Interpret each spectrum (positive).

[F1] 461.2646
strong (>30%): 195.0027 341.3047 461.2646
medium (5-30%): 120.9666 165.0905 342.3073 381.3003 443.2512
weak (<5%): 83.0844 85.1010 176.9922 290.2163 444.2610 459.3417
Ion formula C21H43NaO7P+; adduct and structure open. Elutes at 8.4 min.

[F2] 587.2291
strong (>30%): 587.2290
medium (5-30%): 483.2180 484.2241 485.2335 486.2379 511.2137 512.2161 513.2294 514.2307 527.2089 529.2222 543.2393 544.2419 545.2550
Losses from the precursor: CO2 to 543.2393, C2H4O2 to 527.2089, C2H2O3 to 513.2294. Elutes at 8.8 min.

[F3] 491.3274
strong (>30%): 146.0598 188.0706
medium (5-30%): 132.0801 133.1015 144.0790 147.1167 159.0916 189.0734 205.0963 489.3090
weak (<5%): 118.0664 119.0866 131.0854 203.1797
Tentatively the lipid FA 20:4 amide of tryptophan (C31H42N2O3, [M+H]+). Elutes at 7.9 min.
Annotated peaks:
131.0854 C10H11+
132.0801 C9H10N+
133.1015 C10H13+
146.0598 C9H8NO+
147.1167 C11H15+
159.0916 C10H11N2+
188.0706 C11H10NO2+
203.1797 C15H23+
205.0963 C11H13N2O2+

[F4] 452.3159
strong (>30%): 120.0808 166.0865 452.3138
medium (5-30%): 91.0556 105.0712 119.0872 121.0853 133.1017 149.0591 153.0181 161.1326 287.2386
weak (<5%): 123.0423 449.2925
Probably FA 20:4 amide of phenylalanine, C29H41NO3, as [M+H]+. Elutes at 8.0 min.
Annotated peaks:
120.0808 C8H10N+
133.1017 C10H13+
149.0591 C9H9O2+
161.1326 C12H17+
166.0865 C9H12NO2+

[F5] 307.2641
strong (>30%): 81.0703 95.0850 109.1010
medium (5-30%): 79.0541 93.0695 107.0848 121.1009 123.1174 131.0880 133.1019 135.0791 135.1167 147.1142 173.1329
C20H35O2+; most likely C20H34O2 as [M+H]+. No structure assigned. Class: Fatty Acyls. Elutes at 8.4 min.
Annotated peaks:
79.0541 C6H7+
81.0703 C6H9+
93.0695 C7H9+
95.0850 C7H11+
107.0848 C8H11+
109.1010 C8H13+ (loss of C12H22O2)
121.1009 C9H13+ (loss of C11H22O2)
123.1174 C9H15+ (loss of C11H20O2)
133.1019 C10H13+ (loss of C10H22O2)
135.1167 C10H15+ (loss of C10H20O2)

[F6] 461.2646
strong (>30%): 341.3048 461.2643
medium (5-30%): 91.0555 104.0515 120.9672 150.0596 165.0921 176.9934 195.0014 299.0653 342.3097 443.2564
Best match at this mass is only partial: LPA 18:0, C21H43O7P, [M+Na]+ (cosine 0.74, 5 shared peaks). Elutes at 8.4 min.

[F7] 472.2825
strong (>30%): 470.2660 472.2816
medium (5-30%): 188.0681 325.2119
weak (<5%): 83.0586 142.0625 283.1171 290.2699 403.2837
Ion formula C29H39NNaO3+; adduct and structure open. Another ion of the same compound would help confirm this. Elutes at 7.8 min.

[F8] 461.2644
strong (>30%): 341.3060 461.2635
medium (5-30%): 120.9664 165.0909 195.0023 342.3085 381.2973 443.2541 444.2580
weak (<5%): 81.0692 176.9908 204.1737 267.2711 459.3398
Ion formula C21H43NaO7P+; adduct and structure open. Elutes at 8.4 min.

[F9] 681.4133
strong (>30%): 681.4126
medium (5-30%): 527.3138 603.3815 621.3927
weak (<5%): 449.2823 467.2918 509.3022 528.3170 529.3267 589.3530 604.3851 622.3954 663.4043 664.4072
[M+Na]+ of C42H58O6, probably Fucoxanthin, CC(=O)OC1CC(C)(C)C(=C=CC(C)=CC=CC(C)=CC=CC=C(C)C=CC=C(C)C(=O)CC23OC2(C)CC(O)CC3(C)C)C(C)(O)C1. Elutes at 8.5 min.
Possible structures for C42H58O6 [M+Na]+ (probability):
Fucoxanthin, CC(=O)OC1CC(C)(C)C(=C=CC(C)=CC=CC(C)=CC=CC=C(C)C=CC=C(C)C(=O)CC23OC2(C)CC(O)CC3(C)C)C(C)(O)C1 (0.81)
CC(=O)OC1CC(C)(C)C2(C=CC(C)=CC=CC(C)=CC=CC=C(C)C=CC=C(C)C(=O)CC34OC3(C)CC(O)CC4(C)C)OC2(C)C1 (0.03)
not listed (0.16)
Annotated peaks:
467.2918 C31H40NaO2+
509.3022 C33H42NaO3+ (loss of C9H16O3)
589.3530 C37H49O6+ (loss of C5H9Na)
663.4043 C42H56NaO5+ (loss of H2O)
681.4126 precursor

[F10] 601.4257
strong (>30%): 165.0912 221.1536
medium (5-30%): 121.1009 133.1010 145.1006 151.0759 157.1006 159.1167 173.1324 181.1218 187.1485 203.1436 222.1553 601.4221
Tentative composition C40H57O4+. Elutes at 9.3 min.
Annotated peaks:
121.1009 C9H13+
133.1010 C10H13+
145.1006 C11H13+
151.0759 C9H11O2+
157.1006 C12H13+
159.1167 C12H15+
165.0912 C10H13O2+
173.1324 C13H17+
181.1218 C11H17O2+
187.1485 C14H19+
203.1436 C14H19O+
221.1536 C14H21O2+
601.4221 precursor

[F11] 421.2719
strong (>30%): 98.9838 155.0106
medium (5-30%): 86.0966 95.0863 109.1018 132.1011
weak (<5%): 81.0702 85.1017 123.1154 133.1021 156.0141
C21H42O6P+; most likely C21H41O6P as [M+H]+. No structure assigned. Elutes at 8.4 min.
Annotated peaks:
95.0863 C7H11+
98.9838 H4O4P+
109.1018 C8H13+
155.0106 C3H8O5P+

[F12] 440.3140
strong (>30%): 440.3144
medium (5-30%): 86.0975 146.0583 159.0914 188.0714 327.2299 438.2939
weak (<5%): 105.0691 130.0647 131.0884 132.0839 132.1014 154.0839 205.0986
C26H43NNaO3+; most likely C26H43NO3 as [M+Na]+. No structure assigned. Another ion of the same compound would help confirm this. Elutes at 8.2 min.
Annotated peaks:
105.0691 C8H9+
130.0647 C9H8N+
132.1014 C6H14NO2+
146.0583 C7H9NNaO+
154.0839 C6H13NNaO2+
188.0714 C11H10NO2+
327.2299 C20H32NaO2+ (loss of C6H11NO)
440.3144 precursor

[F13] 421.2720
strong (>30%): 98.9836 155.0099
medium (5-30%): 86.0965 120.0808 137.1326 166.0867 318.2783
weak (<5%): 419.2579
By mass alone: 166.0867 C9H12NO2+, 137.1326 C10H17+, 120.0808 C8H10N+, 86.0965 C5H12N+. Elutes at 8.7 min.

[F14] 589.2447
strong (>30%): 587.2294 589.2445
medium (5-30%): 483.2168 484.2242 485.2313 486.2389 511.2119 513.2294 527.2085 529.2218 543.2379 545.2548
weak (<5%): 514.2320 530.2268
Tentative composition C35H33N4O5+. Elutes at 8.7 min.

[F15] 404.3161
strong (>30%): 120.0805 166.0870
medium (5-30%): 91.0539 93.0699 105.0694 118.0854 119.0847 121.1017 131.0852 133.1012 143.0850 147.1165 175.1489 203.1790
[M+H]+ of C25H41NO3; probably Phe-C16:0, CCCCCCCCCCCCCCCC(=O)NC(Cc1ccccc1)C(=O)O or a near isomer. Class: Carboxylic acids and derivatives. Elutes at 8.0 min.
Possible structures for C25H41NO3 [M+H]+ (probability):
Phe-C16:0, CCCCCCCCCCCCCCCC(=O)NC(Cc1ccccc1)C(=O)O (0.15)
not listed (0.85)
Annotated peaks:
91.0539 C7H7+
93.0699 C7H9+
105.0694 C8H9+
118.0854 C5H12NO2+
119.0847 C9H11+
120.0805 C8H10N+
121.1017 C9H13+
131.0852 C10H11+
133.1012 C10H13+
143.0850 C11H11+
147.1165 C11H15+
166.0870 C9H12NO2+
175.1489 C13H19+
203.1790 C15H23+

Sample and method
Sample origin: Kyphosus
Acquired on: maXis
Study design: Untargeted LC-MS/MS of digesta from gut subsections of Kyphosus fish (stomach, midgut, hindgut, pyloric caeca) to describe how gut metabolomes change along the gastrointestinal tract. The design is observational, with five fish sampled at several gut positions, paired with 16S microbiota profiling.
Gut section: midgut
Extract: 50% MeOH/H2O
Material: gut digesta
Method: polar C18, ESI positive, DDA, maXis HD
Data set: Fishgut Samples from Kona June 2019
